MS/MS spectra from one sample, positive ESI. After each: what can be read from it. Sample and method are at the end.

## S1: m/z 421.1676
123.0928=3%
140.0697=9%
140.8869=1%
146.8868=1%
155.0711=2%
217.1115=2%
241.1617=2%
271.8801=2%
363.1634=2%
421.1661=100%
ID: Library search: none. No confident formula. Low-mass fragments fit 123.0928 C7H11N2+. Observed at 2.2 min.

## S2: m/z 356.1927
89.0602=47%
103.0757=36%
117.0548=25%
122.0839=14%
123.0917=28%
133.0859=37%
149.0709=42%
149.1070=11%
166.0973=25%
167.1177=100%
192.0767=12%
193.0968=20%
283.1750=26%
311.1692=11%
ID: Ion C14H30NO9+, likely [M+NH4]+ of C14H26O9; structure open. Observed at 2.5 min.

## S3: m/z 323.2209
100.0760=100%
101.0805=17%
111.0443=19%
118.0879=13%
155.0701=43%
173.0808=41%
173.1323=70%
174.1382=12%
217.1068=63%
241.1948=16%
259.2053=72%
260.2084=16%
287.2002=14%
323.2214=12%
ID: Best ion formula, uncertain: C19H31O4+. Estimated probability 0.72. Observed at 4.9 min.
Assigned peaks: 111.0443 C6H7O2+ | 173.0808 C8H13O4+ | 173.1323 C13H17+ | 241.1948 C18H25+ | 259.2053 C18H27O+ | 287.2002 C19H27O2+ | 323.2214 C19H31O4+ (precursor)

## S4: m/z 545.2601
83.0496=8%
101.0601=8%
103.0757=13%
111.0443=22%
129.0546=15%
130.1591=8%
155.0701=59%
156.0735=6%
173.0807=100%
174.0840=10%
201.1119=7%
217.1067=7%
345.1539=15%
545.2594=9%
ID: Best ion formula, uncertain: C26H41O12+. Estimated probability 0.60. Observed at 5.3 min.
Assigned peaks: 83.0496 C5H7O+ | 101.0601 C5H9O2+ | 103.0757 C5H11O2+ | 111.0443 C6H7O2+ | 129.0546 C6H9O3+ | 173.0807 C8H13O4+ | 201.1119 C10H17O4+ | 217.1067 C10H17O5+ | 345.1539 C16H25O8+ | 545.2594 C26H41O12+ (precursor)

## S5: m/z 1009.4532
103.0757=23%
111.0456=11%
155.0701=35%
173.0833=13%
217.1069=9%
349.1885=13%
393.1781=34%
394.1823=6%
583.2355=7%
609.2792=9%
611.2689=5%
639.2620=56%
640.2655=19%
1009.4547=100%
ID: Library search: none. No confident formula. Observed at 7.2 min.

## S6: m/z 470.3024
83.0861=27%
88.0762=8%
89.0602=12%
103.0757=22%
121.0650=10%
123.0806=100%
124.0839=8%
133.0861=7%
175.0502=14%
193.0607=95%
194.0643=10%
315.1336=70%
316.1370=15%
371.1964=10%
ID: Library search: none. Tentative formulas, best first: C27H40N3O4+ (85% of fragment height). Low-mass fragments fit 89.0602 C4H9O2+, 88.0762 C4H10NO+, 83.0861 C6H11+. Observed at 7.4 min.

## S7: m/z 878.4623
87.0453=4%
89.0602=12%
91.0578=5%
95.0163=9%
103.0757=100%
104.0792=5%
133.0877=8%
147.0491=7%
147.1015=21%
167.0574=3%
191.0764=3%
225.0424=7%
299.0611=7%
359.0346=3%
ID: Best ion formula, uncertain: C38H72NO21+. Estimated probability 0.55. Observed at 10.6 min.
Assigned peaks: 89.0602 C4H9O2+ | 103.0757 C5H11O2+ | 147.1015 C7H15O3+ | 299.0611 C9H15O11+

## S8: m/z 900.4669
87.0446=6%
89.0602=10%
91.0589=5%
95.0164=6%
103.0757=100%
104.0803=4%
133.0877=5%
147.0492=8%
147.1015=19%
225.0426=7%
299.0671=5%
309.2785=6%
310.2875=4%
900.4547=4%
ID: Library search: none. No confident formula. Low-mass fragments fit 89.0602 C4H9O2+, 87.0446 C4H7O2+. Observed at 10.7 min.

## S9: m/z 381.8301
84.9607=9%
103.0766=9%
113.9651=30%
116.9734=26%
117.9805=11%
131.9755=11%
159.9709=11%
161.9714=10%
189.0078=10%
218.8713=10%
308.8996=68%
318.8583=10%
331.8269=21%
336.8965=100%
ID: Likely inorganic or metal-containing ion. Estimated probability 0.80. Observed at 10.9 min.

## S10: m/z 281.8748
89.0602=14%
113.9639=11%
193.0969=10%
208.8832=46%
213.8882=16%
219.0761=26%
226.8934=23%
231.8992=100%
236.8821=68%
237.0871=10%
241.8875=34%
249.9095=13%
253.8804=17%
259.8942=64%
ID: Likely inorganic or metal-containing ion. Estimated probability 0.80. Observed at 11.2 min.

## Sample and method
Organism or sample type: Homo sapiens
MS platform: Q Exactive
Preparation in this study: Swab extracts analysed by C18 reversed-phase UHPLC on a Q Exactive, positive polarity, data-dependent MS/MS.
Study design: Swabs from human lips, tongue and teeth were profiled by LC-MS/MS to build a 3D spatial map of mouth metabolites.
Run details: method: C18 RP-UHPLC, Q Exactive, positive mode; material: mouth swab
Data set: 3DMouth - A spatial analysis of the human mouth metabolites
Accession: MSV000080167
